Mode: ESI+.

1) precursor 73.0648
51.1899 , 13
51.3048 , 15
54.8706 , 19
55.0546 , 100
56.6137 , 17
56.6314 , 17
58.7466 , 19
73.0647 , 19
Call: Ion formula C4H9O+; adduct and structure open. This scan alone may not settle the call. Elutes at 4.9 min.

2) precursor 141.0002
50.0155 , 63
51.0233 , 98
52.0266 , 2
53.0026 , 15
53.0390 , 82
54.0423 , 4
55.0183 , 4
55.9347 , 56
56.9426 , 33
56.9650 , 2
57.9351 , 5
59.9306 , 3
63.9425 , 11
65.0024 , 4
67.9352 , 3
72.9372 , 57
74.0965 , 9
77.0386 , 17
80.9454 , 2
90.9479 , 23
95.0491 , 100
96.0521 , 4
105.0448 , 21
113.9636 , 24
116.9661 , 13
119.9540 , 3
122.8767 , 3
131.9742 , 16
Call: Ion formula C6H5O2S+; adduct and structure open. Much of the strong signal is not assigned to this ion. Elutes at 4.9 min.

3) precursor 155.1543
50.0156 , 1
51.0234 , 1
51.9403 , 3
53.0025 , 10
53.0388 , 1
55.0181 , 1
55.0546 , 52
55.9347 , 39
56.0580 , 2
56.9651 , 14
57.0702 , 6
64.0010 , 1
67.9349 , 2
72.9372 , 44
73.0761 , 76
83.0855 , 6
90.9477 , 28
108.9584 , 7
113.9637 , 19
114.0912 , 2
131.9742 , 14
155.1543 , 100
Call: Ion formula probably C9H19N2+. This spectrum alone may not be enough to confirm it. Elutes at 4.9 min.

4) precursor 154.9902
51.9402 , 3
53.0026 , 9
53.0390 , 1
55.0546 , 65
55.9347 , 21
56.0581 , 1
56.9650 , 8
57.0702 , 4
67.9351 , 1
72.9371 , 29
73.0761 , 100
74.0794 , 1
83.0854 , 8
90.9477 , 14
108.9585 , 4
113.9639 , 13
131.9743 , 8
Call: Likely inorganic or metal-containing ion. This scan alone may not settle the call. Confidence 0.78. Elutes at 4.9 min.

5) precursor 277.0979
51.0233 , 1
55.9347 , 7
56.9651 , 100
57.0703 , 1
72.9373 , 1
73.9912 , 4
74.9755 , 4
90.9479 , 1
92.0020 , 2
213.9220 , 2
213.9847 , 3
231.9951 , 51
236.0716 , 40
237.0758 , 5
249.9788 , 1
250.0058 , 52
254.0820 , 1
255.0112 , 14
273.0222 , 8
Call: Reads as calcium adduct ion (CaC14H18N2Na+). Confidence 0.79. Elutes at 4.9 min.

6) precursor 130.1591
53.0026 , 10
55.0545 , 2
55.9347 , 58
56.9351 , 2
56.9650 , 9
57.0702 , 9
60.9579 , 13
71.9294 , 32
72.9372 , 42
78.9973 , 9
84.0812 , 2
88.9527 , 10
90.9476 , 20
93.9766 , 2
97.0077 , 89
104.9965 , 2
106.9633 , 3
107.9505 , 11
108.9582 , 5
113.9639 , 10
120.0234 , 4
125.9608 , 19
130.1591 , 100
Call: Ion formula probably C8H20N+. This scan alone may not settle the call. Much of the strong signal is not assigned to this ion. Elutes at 4.9 min.

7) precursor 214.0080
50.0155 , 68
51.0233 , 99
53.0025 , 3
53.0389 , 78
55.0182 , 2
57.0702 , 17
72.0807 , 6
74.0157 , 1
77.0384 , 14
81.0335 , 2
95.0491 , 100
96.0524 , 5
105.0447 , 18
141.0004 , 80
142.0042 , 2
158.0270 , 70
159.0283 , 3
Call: Ranked ion formulas (unconfirmed): C9H9ClNOS+ (74% of fragment height); C8H9NO2PS+ (85% of fragment height). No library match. Elutes at 4.9 min.

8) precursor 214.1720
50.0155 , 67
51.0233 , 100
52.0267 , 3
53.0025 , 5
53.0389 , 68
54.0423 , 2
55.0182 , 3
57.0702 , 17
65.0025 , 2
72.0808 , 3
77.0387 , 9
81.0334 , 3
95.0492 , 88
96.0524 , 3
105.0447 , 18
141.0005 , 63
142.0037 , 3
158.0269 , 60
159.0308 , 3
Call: No formula scored well. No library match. Elutes at 4.9 min.

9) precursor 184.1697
50.0155 , 2
53.0025 , 7 (C3HO+)
55.0181 , 3 (C3H3O+)
55.0545 , 25 (C4H7+)
55.9347 , 22
56.0577 , 2
56.9425 , 3
56.9650 , 8
57.0701 , 17 (C4H9+)
57.9351 , 7
67.0545 , 2 (C5H7+)
68.9469 , 2
69.0701 , 16 (C5H9+)
70.0650 , 2 (C4H8N+)
72.0808 , 4 (C4H10N+)
72.9371 , 14
75.9456 , 2
79.0544 , 3 (C6H7+)
81.0699 , 4 (C6H9+)
83.0856 , 4 (C6H11+)
84.9601 , 2
90.9476 , 4
91.9233 , 3
91.9487 , 2
93.9920 , 2
113.1081 , 2
113.9635 , 3
116.9720 , 3
131.9737 , 2
159.9692 , 2
184.1698 , 100 (C11H22NO+ (precursor))
Call: C11H22NO+; most likely C11H21NO as [M+H]+. No structure assigned. Confidence 0.72. Elutes at 4.9 min.
Candidates, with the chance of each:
12% azacyclododecan-2-one, O=C1CCCCCCCCCCN1 as [M+H]+
4% 11-aminoundecanoicacid, NCCCCCCCCCCC(=O)O as [M+H-H2O]+
84% other

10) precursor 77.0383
50.0155 , 53 (C4H2+•)
51.0233 , 100 (C4H3+)
51.2703 , 2
52.8951 , 2
53.0025 , 5
53.0389 , 14
53.6069 , 2
55.6856 , 2
55.9346 , 15
56.9652 , 3
72.9371 , 11
77.0385 , 13 (C6H5+ (precursor))
Call: Ion formula probably C6H5+. May be an in-source fragment. Confidence 0.67. Elutes at 4.9 min.

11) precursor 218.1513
50.0156 , 59 (C4H2+•)
51.0233 , 100 (C4H3+)
52.0266 , 23
53.0026 , 6 (C3HO+)
53.0389 , 93 (C4H5+)
54.0422 , 13
56.9651 , 32
57.0702 , 9 (C4H9+)
63.9425 , 9
66.0910 , 5
77.0387 , 8 (C6H5+)
78.0465 , 6
87.9232 , 6
95.0491 , 89 (C6H7O+)
96.0524 , 29
105.0448 , 20
137.8318 , 6
141.0009 , 13
142.9957 , 11
143.9997 , 11
161.0254 , 10
192.8405 , 5
194.9440 , 7
218.1512 , 79 (C12H21NNaO+ (precursor))
Call: C12H21NNaO+; most likely C12H21NO as [M+Na]+. No structure assigned. Another ion of the same compound would help confirm this. Confidence 0.73. Elutes at 4.9 min.

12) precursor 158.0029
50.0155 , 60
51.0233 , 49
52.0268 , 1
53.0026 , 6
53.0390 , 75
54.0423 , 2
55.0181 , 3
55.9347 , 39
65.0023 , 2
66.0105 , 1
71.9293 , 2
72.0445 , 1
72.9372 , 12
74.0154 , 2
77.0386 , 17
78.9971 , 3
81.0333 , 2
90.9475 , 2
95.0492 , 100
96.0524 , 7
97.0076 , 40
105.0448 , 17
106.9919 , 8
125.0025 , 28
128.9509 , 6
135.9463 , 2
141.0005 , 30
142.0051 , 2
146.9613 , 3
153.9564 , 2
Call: No formula scored well. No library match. Elutes at 5.0 min.

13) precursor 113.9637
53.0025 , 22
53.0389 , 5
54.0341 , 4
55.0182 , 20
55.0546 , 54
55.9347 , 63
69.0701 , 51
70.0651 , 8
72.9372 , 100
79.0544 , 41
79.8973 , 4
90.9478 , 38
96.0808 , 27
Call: Reads as iron adduct ion (FeC2H4NO+). Confidence 0.93. Elutes at 5.0 min.

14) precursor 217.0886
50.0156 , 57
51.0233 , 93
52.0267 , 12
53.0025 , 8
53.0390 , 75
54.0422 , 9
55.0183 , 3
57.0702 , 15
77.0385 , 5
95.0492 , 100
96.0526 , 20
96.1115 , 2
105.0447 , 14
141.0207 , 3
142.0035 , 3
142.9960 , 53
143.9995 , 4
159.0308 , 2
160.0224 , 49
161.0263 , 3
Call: Small ions: 57.0702 C4H9+, 53.0390 C4H5+, 51.0233 C4H3+. Ranked ion formulas (unconfirmed): C10H17O3S+ (56% of fragment height). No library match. Elutes at 5.0 min.

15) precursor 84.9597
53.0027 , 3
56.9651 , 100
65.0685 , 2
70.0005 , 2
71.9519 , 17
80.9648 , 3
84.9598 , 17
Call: Likely inorganic or metal-containing ion. Confidence 0.80. Elutes at 5.0 min.

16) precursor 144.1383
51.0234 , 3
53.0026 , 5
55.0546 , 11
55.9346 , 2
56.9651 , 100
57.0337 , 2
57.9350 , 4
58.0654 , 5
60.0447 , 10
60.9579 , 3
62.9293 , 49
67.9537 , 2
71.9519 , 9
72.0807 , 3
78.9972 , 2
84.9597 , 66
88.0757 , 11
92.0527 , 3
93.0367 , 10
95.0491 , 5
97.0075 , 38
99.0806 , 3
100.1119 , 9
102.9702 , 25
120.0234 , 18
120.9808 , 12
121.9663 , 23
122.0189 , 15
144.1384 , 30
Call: C8H18NO+; most likely C8H17NO as [M+H]+. No structure assigned. Much of the strong signal is not assigned to this ion. Elutes at 5.0 min.

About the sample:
Sample origin: Homo sapiens
Acquired on: Q Exactive
Run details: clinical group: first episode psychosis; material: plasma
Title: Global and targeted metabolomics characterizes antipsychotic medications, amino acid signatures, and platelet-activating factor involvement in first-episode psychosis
